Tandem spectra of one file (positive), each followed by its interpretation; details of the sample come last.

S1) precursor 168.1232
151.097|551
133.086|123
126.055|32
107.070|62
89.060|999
Likely Triethylene glycol, OCCOCCOCCO (C6H14O4, [M+NH4]+). Observed at 56 s.
Fragment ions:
  151.097 C6H15O4+ (loss of NH3)
  133.086 C6H13O3+ (loss of H2O + NH3)
  107.070 C4H11O3+ (loss of C2H7NO)
  89.060 C4H9O2+ (loss of C2H9NO2)
Structure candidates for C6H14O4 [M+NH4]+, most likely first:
  Triethylene glycol, OCCOCCOCCO 0.81
  not listed 0.19

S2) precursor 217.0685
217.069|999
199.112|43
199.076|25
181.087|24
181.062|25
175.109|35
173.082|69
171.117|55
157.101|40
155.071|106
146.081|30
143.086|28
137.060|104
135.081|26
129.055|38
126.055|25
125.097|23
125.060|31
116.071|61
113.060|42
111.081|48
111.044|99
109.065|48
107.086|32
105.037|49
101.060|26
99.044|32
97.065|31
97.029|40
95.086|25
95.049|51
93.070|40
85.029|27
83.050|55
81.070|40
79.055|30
Likely formula C7H14O6 ([M+Na]+, ion C7H14NaO6+). Observed at 53 s.

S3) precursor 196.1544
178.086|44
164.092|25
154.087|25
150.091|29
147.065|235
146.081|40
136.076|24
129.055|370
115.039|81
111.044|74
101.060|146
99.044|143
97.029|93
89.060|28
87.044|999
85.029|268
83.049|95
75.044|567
Likely formula C8H18O4 ([M+NH4]+, ion C8H22NO4+). Observed at 56 s.
Fragment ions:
  101.060 C5H9O2+ (loss of C3H13NO2)
  99.044 C5H7O2+ (loss of C3H15NO2)
  87.044 C4H7O2+ (loss of C4H15NO2)
  85.029 C4H5O2+ (loss of C4H17NO2)
  83.049 C5H7O+ (loss of C3H15NO3)
  75.044 C3H7O2+ (loss of C5H15NO2)

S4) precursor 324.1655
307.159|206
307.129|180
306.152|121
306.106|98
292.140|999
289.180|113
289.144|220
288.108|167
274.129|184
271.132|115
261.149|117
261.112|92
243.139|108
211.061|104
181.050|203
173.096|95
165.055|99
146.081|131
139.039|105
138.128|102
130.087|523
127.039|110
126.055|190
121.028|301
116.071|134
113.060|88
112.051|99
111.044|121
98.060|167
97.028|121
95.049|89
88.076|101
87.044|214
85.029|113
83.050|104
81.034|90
Likely formula C13H25NO8 ([M+H]+, ion C13H26NO8+). A better scan would help confirm this. Observed at 52 s.
Fragment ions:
  292.140 C12H22NO7+ (loss of CH4O)
  274.129 C12H20NO6+ (loss of CH6O2)
  211.061 C10H11O5+ (loss of C3H15NO3)
  173.096 C12H13O+ (loss of CH13NO7)
  165.055 C9H9O3+ (loss of C4H17NO5)
  146.081 C6H12NO3+ (loss of C7H14O5)
  139.039 C7H7O3+ (loss of C6H19NO5)
  138.128 C9H16N+ (loss of C4H10O8)
  130.087 C6H12NO2+ (loss of C7H14O6)
  127.039 C6H7O3+ (loss of C7H19NO5)
  126.055 C6H8NO2+ (loss of C7H18O6)
  121.028 C7H5O2+
  116.071 C5H10NO2+
  113.060 C6H9O2+
  111.044 C6H7O2+
  98.060 C5H8NO+
  97.028 C5H5O2+
  95.049 C6H7O+
  88.076 C4H10NO+
  87.044 C4H7O2+
  85.029 C4H5O2+
  83.050 C5H7O+
  81.034 C5H5O+

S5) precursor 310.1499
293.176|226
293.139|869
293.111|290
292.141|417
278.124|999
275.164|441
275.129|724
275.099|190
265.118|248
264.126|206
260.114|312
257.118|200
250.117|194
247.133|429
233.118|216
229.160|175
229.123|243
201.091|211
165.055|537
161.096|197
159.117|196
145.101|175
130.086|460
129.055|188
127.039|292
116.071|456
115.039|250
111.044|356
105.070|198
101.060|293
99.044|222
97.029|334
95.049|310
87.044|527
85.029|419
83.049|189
Likely formula C12H23NO8 ([M+H]+, ion C12H24NO8+). A better scan would help confirm this. Observed at 53 s.
Fragment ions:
  278.124 C11H20NO7+ (loss of CH4O)
  260.114 C11H18NO6+ (loss of CH6O2)
  165.055 C9H9O3+ (loss of C3H15NO5)
  161.096 C11H13O+ (loss of CH11NO7)
  145.101 C11H13+ (loss of CH11NO8)
  130.086 C6H12NO2+ (loss of C6H12O6)
  129.055 C6H9O3+ (loss of C6H15NO5)
  127.039 C6H7O3+ (loss of C6H17NO5)
  116.071 C5H10NO2+ (loss of C7H14O6)
  115.039 C5H7O3+ (loss of C7H17NO5)
  111.044 C6H7O2+ (loss of C6H17NO6)
  105.070 C8H9+
  101.060 C5H9O2+
  99.044 C5H7O2+
  97.029 C5H5O2+
  95.049 C6H7O+
  87.044 C4H7O2+
  85.029 C4H5O2+
  83.049 C5H7O+

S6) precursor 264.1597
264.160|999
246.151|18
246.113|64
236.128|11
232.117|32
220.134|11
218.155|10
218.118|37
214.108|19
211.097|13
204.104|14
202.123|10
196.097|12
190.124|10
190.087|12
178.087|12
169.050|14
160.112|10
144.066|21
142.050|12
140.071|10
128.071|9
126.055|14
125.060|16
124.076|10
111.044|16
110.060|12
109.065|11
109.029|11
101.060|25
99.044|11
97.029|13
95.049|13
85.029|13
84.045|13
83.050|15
Best ion formula, uncertain: C15H22NO3+. Observed at 52 s.
Fragment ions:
  264.160 C15H22NO3+ precursor
  236.128 C13H18NO3+ (loss of C2H4)
  220.134 C13H18NO2+ (loss of C2H4O)
  218.155 C14H20NO+ (loss of CH2O2)
  218.118 C13H16NO2+ (loss of C2H6O)
  202.123 C13H16NO+ (loss of C2H6O2)
  196.097 C10H14NO3+ (loss of C5H8)
  190.087 C11H12NO2+ (loss of C4H10O)
  178.087 C10H12NO2+ (loss of C5H10O)
  160.112 C11H14N+ (loss of C4H8O3)
  144.066 C6H10NO3+ (loss of C9H12)
  142.050 C6H8NO3+ (loss of C9H14)
  140.071 C7H10NO2+ (loss of C8H12O)
  128.071 C6H10NO2+ (loss of C9H12O)
  126.055 C6H8NO2+ (loss of C9H14O)
  125.060 C7H9O2+ (loss of C8H13NO)
  124.076 C7H10NO+ (loss of C8H12O2)
  111.044 C6H7O2+ (loss of C9H15NO)
  110.060 C6H8NO+ (loss of C9H14O2)
  109.065 C7H9O+ (loss of C8H13NO2)
  109.029 C6H5O2+ (loss of C9H17NO)
  101.060 C5H9O2+ (loss of C10H13NO)
  99.044 C5H7O2+ (loss of C10H15NO)
  97.029 C5H5O2+ (loss of C10H17NO)
  95.049 C6H7O+ (loss of C9H15NO2)
  85.029 C4H5O2+ (loss of C11H17NO)
  84.045 C4H6NO+ (loss of C11H16O2)
  83.050 C5H7O+ (loss of C10H15NO2)

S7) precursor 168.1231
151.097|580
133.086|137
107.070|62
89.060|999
Likely Triethylene glycol, OCCOCCOCCO (C6H14O4, [M+NH4]+). Observed at 61 s.
Fragment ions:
  151.097 C6H15O4+ (loss of NH3)
  133.086 C6H13O3+ (loss of H2O + NH3)
  107.070 C4H11O3+ (loss of C2H7NO)
  89.060 C4H9O2+ (loss of C2H9NO2)
Structure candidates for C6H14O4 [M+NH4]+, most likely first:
  Triethylene glycol, OCCOCCOCCO 0.81
  not listed 0.19

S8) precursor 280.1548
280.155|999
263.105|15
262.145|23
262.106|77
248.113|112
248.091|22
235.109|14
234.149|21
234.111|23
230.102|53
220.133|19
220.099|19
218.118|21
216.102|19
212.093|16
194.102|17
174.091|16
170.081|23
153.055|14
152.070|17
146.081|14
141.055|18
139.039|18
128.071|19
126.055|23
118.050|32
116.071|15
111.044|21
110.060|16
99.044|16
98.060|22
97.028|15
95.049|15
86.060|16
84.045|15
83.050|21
Best ion formula, uncertain: C15H22NO4+. Observed at 60 s.
Fragment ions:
  280.155 C15H22NO4+ precursor
  234.149 C14H20NO2+ (loss of CH2O2)
  220.133 C13H18NO2+ (loss of C2H4O2)
  218.118 C13H16NO2+ (loss of C2H6O2)
  216.102 C13H14NO2+ (loss of C2H8O2)
  212.093 C10H14NO4+ (loss of C5H8)
  174.091 C11H12NO+ (loss of C4H10O3)
  170.081 C8H12NO3+ (loss of C7H10O)
  153.055 C8H9O3+ (loss of C7H13NO)
  152.070 C8H10NO2+ (loss of C7H12O2)
  146.081 C6H12NO3+ (loss of C9H10O)
  141.055 C7H9O3+ (loss of C8H13NO)
  139.039 C7H7O3+ (loss of C8H15NO)
  128.071 C6H10NO2+ (loss of C9H12O2)
  126.055 C6H8NO2+ (loss of C9H14O2)
  118.050 C4H8NO3+ (loss of C11H14O)
  116.071 C5H10NO2+ (loss of C10H12O2)
  111.044 C6H7O2+ (loss of C9H15NO2)
  110.060 C6H8NO+ (loss of C9H14O3)
  99.044 C5H7O2+ (loss of C10H15NO2)
  98.060 C5H8NO+ (loss of C10H14O3)
  97.028 C5H5O2+ (loss of C10H17NO2)
  95.049 C6H7O+ (loss of C9H15NO3)
  86.060 C4H8NO+ (loss of C11H14O3)
  84.045 C4H6NO+ (loss of C11H16O3)
  83.050 C5H7O+ (loss of C10H15NO3)

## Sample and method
Source given for the study: environmental samples
Instrument: Q Exactive
Study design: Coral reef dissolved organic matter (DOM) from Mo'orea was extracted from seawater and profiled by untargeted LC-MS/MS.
Setting: coral reef, Mo'orea
Method: Q Exactive LC-MS/MS, PPL extract
Material: seawater DOM (PPL extract)
Study: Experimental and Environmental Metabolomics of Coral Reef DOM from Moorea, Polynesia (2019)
